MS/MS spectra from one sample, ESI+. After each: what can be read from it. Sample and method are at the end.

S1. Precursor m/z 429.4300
mz:57.0361, I:5
mz:57.0567, I:1
mz:57.0730, I:3
mz:71.0864, I:3, annotation:C5H11+
mz:75.0446, I:9, annotation:C3H7O2+
mz:85.1019, I:3, annotation:C6H13+
mz:93.0555, I:15, annotation:C3H9O3+
mz:111.1171, I:1
mz:113.1325, I:1, annotation:C8H17+
mz:127.1471, I:1, annotation:C9H19+
mz:149.0921, I:1
mz:163.1104, I:2
mz:165.0885, I:7
mz:169.1923, I:1
mz:177.0955, I:1
mz:191.1026, I:2
mz:197.2220, I:1
mz:225.2535, I:1
mz:233.1497, I:1
mz:281.3208, I:1, annotation:C20H41+
mz:317.2545, I:1
mz:337.3869, I:1
mz:345.2796, I:1
mz:371.3236, I:1
mz:399.7708, I:3
mz:401.3357, I:1
mz:411.3578, I:1
mz:411.4089, I:1
mz:411.4290, I:1
mz:429.4313, I:100, annotation:precursor
Annotation: A weak lead: MG O-24:0, C27H56O3, [M+H]+. Retention 416 s.

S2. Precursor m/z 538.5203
mz:196.2055, I:10, annotation:C13H26N+
mz:208.2056, I:86, annotation:C14H26N+
mz:226.2162, I:16, annotation:C14H28NO+
mz:312.3253, I:4
mz:490.4965, I:7, annotation:C33H64NO+ (CH4O2 lost)
mz:502.4989, I:20, annotation:C34H64NO+ (2 H2O lost)
mz:520.5089, I:100, annotation:C34H66NO2+ (H2O lost)
mz:538.5200, I:27, annotation:precursor
Annotation: A weak lead: Cer 34:1;O2, C34H67NO3, [M+H]+. Retention 417 s.

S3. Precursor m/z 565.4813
mz:219.2100, I:2
mz:237.2232, I:5
mz:283.2249, I:3
mz:311.2584, I:88, annotation:C19H35O3+
mz:339.2900, I:7, annotation:C21H39O3+
mz:473.4284, I:3
mz:547.4717, I:100, annotation:C35H63O4+ (H2O lost)
mz:565.4826, I:92, annotation:precursor
Annotation: Best ion formula, uncertain: C35H65O5+. Retention 421 s.

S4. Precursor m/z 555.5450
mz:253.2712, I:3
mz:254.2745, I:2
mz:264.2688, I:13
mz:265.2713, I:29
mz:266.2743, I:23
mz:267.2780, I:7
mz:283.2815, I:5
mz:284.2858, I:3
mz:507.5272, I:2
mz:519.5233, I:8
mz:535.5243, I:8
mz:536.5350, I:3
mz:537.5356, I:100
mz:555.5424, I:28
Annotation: Formula candidates: C34H71N2O3+, score 0.90. If right, neutral C34H70N2O3, [M+H]+. Under C34H71N2O3+: main product ions: 537.5356 C34H69N2O2+, 519.5233 C34H67N2O+, 264.2688 C18H34N+. Retention 431 s.

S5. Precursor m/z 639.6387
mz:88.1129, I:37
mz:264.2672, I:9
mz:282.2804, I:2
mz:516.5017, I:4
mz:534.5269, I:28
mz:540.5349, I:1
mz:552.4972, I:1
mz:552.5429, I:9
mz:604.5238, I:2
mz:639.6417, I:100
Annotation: Formula candidates: C40H83N2O3+, score 0.17. By mass alone: 88.1129 C5H14N+. Retention 432 s.

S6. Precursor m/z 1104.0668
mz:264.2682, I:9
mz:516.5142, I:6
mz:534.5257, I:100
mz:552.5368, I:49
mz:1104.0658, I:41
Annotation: Best ion formula, uncertain: C70H139N2O6+. Much of the strong signal is not assigned to this ion. Retention 433 s.

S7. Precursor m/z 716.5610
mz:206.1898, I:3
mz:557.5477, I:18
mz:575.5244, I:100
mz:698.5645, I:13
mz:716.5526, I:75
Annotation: Formula candidates: C40H79NO7P+, score 0.70. If right, neutral C40H78NO7P, [M+H]+. Retention 433 s.

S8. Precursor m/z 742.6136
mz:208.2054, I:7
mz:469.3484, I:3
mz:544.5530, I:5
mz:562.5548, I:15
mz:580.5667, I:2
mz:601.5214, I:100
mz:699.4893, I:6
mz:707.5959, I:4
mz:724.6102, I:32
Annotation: Best ion formula, uncertain: C43H84NO8+. Retention 437 s.

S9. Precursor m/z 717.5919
mz:184.0733, I:4
mz:208.2058, I:5, annotation:C14H26N+
mz:236.2367, I:3
mz:392.3895, I:5, annotation:C26H50NO+
mz:558.5619, I:36, annotation:C38H72NO+
mz:576.5722, I:100, annotation:C38H74NO2+
mz:656.5367, I:7, annotation:C38H75NO5P+ (C2H7NO lost)
mz:699.5815, I:21, annotation:C40H80N2O5P+ (H2O lost)
mz:717.5925, I:58, annotation:precursor
Annotation: Likely the lipid PE-Cer 38:1;O2 (C40H81N2O6P, [M+H]+). Retention 442 s.

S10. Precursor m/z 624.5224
mz:237.2201, I:5, annotation:C16H29O+
mz:353.2688, I:100, annotation:C21H37O4+
mz:547.4720, I:38, annotation:C35H63O4+ (C2H7NO2 lost)
mz:607.4926, I:4, annotation:C37H67O6+ (NH3 lost)
mz:624.5188, I:64, annotation:precursor
Annotation: Best ion formula, uncertain: C37H70NO6+. Retention 446 s.

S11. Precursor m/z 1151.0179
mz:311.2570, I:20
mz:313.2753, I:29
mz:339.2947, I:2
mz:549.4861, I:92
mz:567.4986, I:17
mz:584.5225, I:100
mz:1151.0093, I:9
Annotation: Ion formula C70H136NO10+; adduct and structure open. Another ion of the same compound would help confirm this. Much of the strong signal is not assigned to this ion. Retention 450 s.

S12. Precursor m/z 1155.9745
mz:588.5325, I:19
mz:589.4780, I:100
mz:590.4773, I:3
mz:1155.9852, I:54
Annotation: Best ion formula, uncertain: C70H132NaO10+. Another ion of the same compound would help confirm this. Much of the strong signal is not assigned to this ion. Retention 450 s.

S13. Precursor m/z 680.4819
mz:383.1414, I:4, annotation:C22H24O4P+
mz:439.2041, I:10, annotation:C26H32O4P+
mz:495.2664, I:22, annotation:C30H40O4P+
mz:551.3288, I:30, annotation:C34H48O4P+
mz:607.3914, I:48, annotation:C38H56O4P+ (C4H11N lost)
mz:661.3414, I:2
mz:663.4543, I:100, annotation:C42H64O4P+ (NH3 lost)
mz:680.4810, I:12, annotation:precursor
Annotation: Likely Tris(2,4-di-tert-butylphenyl)phosphate, CC(C)(C)c1ccc(OP(=O)(Oc2ccc(C(C)(C)C)cc2C(C)(C)C)Oc2ccc(C(C)(C)C)cc2C(C)(C)C)c(C(C)(C)C)c1 (C42H63O4P, [M+NH4]+). Retention 457 s.
Candidates for C42H63O4P [M+NH4]+, with the chance of each: Tris(2,4-di-tert-butylphenyl)phosphate, CC(C)(C)c1ccc(OP(=O)(Oc2ccc(C(C)(C)C)cc2C(C)(C)C)Oc2ccc(C(C)(C)C)cc2C(C)(C)C)c(C(C)(C)C)c1, p=73%; tris(3,5-ditert-butylphenyl) phosphate, CC(C)(C)c1cc(OP(=O)(Oc2cc(C(C)(C)C)cc(C(C)(C)C)c2)Oc2cc(C(C)(C)C)cc(C(C)(C)C)c2)cc(C(C)(C)C)c1, p=4%; other, p=23%

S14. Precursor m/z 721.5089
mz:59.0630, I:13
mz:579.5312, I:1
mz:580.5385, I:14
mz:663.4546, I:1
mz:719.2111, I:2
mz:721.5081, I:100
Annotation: Best ion formula, uncertain: C44H70N2O4P+. Another ion of the same compound would help confirm this. Retention 457 s.

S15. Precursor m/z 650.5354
mz:237.2215, I:2
mz:245.2276, I:1
mz:263.2360, I:4, annotation:C18H31O+
mz:353.2696, I:30, annotation:C21H37O4+
mz:379.2840, I:46, annotation:C23H39O4+
mz:381.2976, I:2
mz:573.4857, I:28, annotation:C37H65O4+ (C2H7NO2 lost)
mz:615.4962, I:2
mz:633.5073, I:7, annotation:C39H69O6+ (NH3 lost)
mz:650.5366, I:100, annotation:precursor
Annotation: Best ion formula, uncertain: C39H72NO6+. Retention 459 s.

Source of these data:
Organism or sample type: Aedes albopictus
Sample metadata: time: 11 days post-oviposition; treatment: long day photoperiod (16h light:8h dark), non-diapause; method: QTOF positive mode; material: eggs
Data set: Metabolomics Workbench ST000722 - GNPS - Metabolomics of Diapause in Aedes albopictus
Repository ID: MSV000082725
